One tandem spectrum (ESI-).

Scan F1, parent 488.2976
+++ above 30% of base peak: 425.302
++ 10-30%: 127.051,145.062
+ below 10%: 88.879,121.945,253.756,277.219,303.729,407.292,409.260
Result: No confident match or formula. RT = 102 s Energy setting: 30.

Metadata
Organism: Helicoverpa armigera
Mass spectrometer: Thermo Fusion Tribrid Orbitrap
Treatment: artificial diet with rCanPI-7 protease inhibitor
Method: negative mode
Medium: artificial diet
Time: late response (48 h)
Material: whole larvae
Run details: sample source: Late
Data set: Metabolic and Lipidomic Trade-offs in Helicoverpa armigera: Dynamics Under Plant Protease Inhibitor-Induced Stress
